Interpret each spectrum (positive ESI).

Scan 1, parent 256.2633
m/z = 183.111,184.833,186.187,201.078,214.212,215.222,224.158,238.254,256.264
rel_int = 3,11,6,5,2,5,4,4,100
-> Tentative composition C16H34NO+. Eluted at 7.8 min.

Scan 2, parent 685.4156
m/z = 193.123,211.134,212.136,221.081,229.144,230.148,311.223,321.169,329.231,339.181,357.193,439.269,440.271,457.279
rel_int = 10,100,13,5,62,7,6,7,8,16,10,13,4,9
ion = C12H17O2+,C12H19O3+,-,C12H13O4+,C12H21O4+,-,C18H31O4+,C18H25O5+,C18H33O5+,C18H27O6+,-,C24H39O7+,-,C24H41O8+
-> Tentative composition C36H61O12+. Eluted at 7.9 min.

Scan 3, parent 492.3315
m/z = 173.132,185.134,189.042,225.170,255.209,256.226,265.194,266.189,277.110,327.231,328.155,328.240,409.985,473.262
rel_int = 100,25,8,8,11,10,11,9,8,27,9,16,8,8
ion = C13H17+,-,-,-,-,C15H30NO2+,C20H25+,C19H24N+,-,C22H31O2+,-,C22H32O2+•,-,-
-> Tentative composition C28H46NO6+. Eluted at 8.0 min.

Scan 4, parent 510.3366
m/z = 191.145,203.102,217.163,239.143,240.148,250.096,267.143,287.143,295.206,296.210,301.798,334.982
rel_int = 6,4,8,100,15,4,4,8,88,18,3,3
ion = -,-,-,C17H19O+,-,-,-,C21H19O+,C21H27O+,-,-,-
-> C35H44NO2+; most likely C35H40O2 as [M+NH4]+. No structure assigned. This scan alone may not settle the call. Eluted at 8.1 min.

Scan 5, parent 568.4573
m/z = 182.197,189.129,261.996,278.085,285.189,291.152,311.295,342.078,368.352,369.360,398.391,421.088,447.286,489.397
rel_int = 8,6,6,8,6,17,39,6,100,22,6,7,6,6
ion = -,-,-,-,-,-,C20H39O2+,-,C23H46NO2+,-,-,-,-,-
-> C33H62NO6+; most likely C33H61NO6 as [M+H]+. No structure assigned. This scan alone may not settle the call. Eluted at 8.2 min.
Candidates for C33H61NO6 [M+H]+, with the chance of each: 0.15 CCCCCCCCCCCCCCCCCC(=O)OCCN1C(C)(C)CC(OC(=O)CCC(=O)O)CC1(C)C (in silico); 0.85 other

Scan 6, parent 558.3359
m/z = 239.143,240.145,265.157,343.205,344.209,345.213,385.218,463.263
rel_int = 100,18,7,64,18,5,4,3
ion = C17H19O+,-,-,C25H27O+,-,-,-,-
-> Tentative composition C39H44NO2+. Eluted at 8.2 min.

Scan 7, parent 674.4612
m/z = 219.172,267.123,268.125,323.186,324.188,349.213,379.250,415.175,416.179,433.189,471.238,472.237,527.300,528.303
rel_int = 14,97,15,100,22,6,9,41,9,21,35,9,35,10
ion = -,C14H19O5+,-,C18H27O5+,-,-,-,-,-,-,-,-,-,-
-> Tentative composition C39H64NO8+. This ion alone may not settle the call. Eluted at 8.2 min.

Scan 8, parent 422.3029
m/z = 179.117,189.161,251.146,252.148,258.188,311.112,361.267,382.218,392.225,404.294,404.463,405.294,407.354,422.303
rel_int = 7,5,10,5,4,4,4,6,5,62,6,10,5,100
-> Formula candidates: C28H40NO2+ (score 0.14, explains 16%). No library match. Eluted at 8.2 min.

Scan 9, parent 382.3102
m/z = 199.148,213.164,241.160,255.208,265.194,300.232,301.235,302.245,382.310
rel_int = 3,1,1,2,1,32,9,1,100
ion = C15H19+,-,-,-,-,C20H30NO+ (loss of C6H10),-,-,C26H40NO+ (precursor)
-> Tentative composition C26H40NO+. This scan alone may not settle the call. Eluted at 8.3 min.
Candidates for C26H39NO [M+H]+, with the chance of each: 0.12 C=C1CC23CCC4C(C)(C(=O)NC5CCCCC5)CCCC4(C)C2=CCC1C3; 0.88 other

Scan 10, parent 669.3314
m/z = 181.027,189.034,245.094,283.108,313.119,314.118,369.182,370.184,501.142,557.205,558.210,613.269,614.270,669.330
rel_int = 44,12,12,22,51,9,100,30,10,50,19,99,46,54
ion = -,-,C11H18O4P+,C14H20O4P+,C15H22O5P+,-,C19H30O5P+,-,C22H31O9P2+,C26H39O9P2+,-,C30H47O9P2+ (loss of C4H8),-,C34H55O9P2+ (precursor)
-> Tentative composition C34H55O9P2+. This ion alone may not settle the call. Eluted at 8.3 min.

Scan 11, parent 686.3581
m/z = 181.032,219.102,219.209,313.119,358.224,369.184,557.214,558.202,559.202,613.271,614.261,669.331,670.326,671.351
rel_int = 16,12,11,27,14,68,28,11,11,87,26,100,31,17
ion = -,C13H15O3+,-,C15H22O5P+,-,-,-,C25H38NO9P2+,-,C30H47O9P2+ (loss of C4H11N),C29H46NO9P2+ (loss of C5H12),C34H55O9P2+ (loss of NH3),C33H54NO9P2+ (loss of CH4),-
-> Tentative composition C34H58NO9P2+. This scan alone may not settle the call. Eluted at 8.3 min.

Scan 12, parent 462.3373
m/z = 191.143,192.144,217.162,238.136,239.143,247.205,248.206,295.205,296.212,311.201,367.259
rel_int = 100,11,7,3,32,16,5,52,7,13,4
ion = C13H19O+,-,-,-,C17H19O+,C17H27O+,-,C21H27O+,-,C21H27O2+,-
-> C31H44NO2+; most likely C31H40O2 as [M+NH4]+. No structure assigned. Eluted at 8.3 min.

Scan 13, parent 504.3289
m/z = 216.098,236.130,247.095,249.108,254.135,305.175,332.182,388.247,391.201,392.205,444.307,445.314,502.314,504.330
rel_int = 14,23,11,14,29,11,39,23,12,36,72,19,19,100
ion = C11H15NNaO2+,-,C14H15O4+,-,C11H21NNaO4+,C18H25O4+,C17H27NNaO4+,C21H35NNaO4+,-,C19H31NNaO6+,C25H43NNaO4+ (loss of C2H4O2),C25H44NNaO4+•,-,C27H47NNaO6+ (precursor)
-> Tentative composition C27H47NNaO6+. Eluted at 8.4 min.

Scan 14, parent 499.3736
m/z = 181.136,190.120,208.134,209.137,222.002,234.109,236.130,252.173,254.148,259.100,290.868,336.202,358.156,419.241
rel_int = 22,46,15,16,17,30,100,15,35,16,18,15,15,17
ion = -,-,C12H18NO2+,C9H21O5+,-,-,C16H16N2+•,C15H24O3+•,-,-,-,-,-,-
-> C27H51N2O6+; most likely C27H47NO6 as [M+NH4]+. No structure assigned. This ion alone may not settle the call. Eluted at 8.4 min.

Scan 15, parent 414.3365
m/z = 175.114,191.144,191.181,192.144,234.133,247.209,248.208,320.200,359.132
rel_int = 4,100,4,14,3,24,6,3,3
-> Tentative composition C27H44NO2+. This scan alone may not settle the call. Eluted at 8.4 min.

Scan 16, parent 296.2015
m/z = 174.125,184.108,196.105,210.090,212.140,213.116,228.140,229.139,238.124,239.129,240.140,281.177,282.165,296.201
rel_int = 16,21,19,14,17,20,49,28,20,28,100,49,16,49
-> Tentative composition C20H26NO+. This scan alone may not settle the call. Eluted at 8.4 min.

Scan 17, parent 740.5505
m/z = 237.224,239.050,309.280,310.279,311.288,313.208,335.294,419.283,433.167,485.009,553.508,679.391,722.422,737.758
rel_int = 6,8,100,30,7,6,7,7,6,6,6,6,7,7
ion = -,-,C20H37O2+,-,-,-,C22H39O2+,-,-,-,-,-,-,-
-> Tentative composition C38H78NO12+. Eluted at 8.5 min.

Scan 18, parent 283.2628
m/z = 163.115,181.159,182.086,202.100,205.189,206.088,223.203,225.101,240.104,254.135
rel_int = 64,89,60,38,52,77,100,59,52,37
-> Tentative composition C18H35O2+. Much of the strong signal is not assigned to this ion. Eluted at 8.6 min.

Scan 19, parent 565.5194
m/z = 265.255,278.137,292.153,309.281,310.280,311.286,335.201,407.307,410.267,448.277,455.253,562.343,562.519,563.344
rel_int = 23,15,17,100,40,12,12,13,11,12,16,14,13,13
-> Tentative composition C36H69O4+. Much of the strong signal is not assigned to this ion. Eluted at 8.6 min.

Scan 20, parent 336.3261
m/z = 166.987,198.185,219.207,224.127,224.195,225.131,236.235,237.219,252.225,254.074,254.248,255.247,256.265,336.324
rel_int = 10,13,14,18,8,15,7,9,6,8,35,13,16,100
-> Ion formula C22H42NO+; adduct and structure open. This scan alone may not settle the call. Eluted at 8.7 min.

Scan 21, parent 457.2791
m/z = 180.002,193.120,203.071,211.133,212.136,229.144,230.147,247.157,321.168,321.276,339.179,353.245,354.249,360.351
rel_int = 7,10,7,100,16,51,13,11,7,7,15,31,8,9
ion = -,-,C12H11O3+,C12H19O3+,-,C12H21O4+,-,-,-,-,C18H27O6+,-,-,-
-> Tentative composition C24H41O8+. Eluted at 8.7 min.

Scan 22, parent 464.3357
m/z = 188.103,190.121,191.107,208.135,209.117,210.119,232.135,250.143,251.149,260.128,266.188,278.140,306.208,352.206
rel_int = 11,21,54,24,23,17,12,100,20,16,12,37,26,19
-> Tentative composition C27H46NO5+. This scan alone may not settle the call. Eluted at 8.7 min.

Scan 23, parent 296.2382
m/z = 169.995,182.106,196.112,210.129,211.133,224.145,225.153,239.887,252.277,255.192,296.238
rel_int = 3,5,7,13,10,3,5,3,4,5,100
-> Ion formula C21H30N+; adduct and structure open. This scan alone may not settle the call. Eluted at 8.7 min.

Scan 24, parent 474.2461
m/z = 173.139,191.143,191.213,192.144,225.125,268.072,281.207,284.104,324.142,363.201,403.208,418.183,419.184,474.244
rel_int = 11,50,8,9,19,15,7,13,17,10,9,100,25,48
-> Neutral losses: C4H8 to 418.183. No formula scored well. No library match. Eluted at 8.8 min.

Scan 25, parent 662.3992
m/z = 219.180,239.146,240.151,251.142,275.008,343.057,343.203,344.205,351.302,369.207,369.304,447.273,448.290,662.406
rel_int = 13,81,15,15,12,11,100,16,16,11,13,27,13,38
ion = -,-,-,C18H19O+,-,-,-,-,-,-,C25H39NO+•,-,C22H42NO8+,C33H57N3NaO9+ (precursor)
-> Tentatively Enniatin B, CC(C)C1OC(=O)C(C(C)C)N(C)C(=O)C(C(C)C)OC(=O)C(C(C)C)N(C)C(=O)C(C(C)C)OC(=O)C(C(C)C)N(C)C1=O (C33H57N3O9, [M+Na]+). This scan alone may not settle the call. Eluted at 8.8 min.
Candidates for C33H57N3O9 [M+Na]+, with the chance of each: 0.51 Enniatin B, CC(C)C1OC(=O)C(C(C)C)N(C)C(=O)C(C(C)C)OC(=O)C(C(C)C)N(C)C(=O)C(C(C)C)OC(=O)C(C(C)C)N(C)C1=O; 0.03 Verticilide B1, CCCCCC1OC(=O)C(C)N(C)C(=O)C(CCCCC)OC(=O)C(C)N(C)C(=O)C(CCCCC)OC(=O)C(C)N(C)C1=O; 0.46 other

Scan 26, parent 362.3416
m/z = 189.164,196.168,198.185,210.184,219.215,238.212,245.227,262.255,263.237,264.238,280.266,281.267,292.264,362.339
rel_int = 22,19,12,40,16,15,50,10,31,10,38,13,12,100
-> Ion formula C24H44NO+; adduct and structure open. This scan alone may not settle the call. Eluted at 8.8 min.

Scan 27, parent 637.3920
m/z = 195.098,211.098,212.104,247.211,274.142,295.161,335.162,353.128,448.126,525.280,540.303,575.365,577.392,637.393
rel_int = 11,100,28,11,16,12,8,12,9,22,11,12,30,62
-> Tentative composition C35H57O10+. This scan alone may not settle the call. Eluted at 8.9 min.

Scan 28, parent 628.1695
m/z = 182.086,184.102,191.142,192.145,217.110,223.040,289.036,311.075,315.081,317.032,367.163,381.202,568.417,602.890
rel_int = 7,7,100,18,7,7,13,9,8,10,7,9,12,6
ion = -,-,C13H19O+,-,-,-,-,-,-,-,-,-,-,-
-> Tentative composition C27H27N9NaO6S+. Eluted at 9.0 min.
Candidates for C27H27N9O6S [M+Na]+, with the chance of each: 0.23 Tezosentan, COc1ccccc1Oc1c(NS(=O)(=O)c2ccc(C(C)C)cn2)nc(-c2ccnc(-c3nn[nH]n3)c2)nc1OCCO; 0.77 other

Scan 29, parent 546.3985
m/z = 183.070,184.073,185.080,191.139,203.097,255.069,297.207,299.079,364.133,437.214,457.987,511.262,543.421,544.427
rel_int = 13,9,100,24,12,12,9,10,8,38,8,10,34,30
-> Tentative composition C29H56NO8+. This ion alone may not settle the call. Eluted at 9.0 min.

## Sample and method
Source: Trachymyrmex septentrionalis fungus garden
MS platform: maXis
Run details: extract: dichloromethane/methanol; material: fungus garden; method: C18 reversed phase, ESI, maXis Q-TOF
Title: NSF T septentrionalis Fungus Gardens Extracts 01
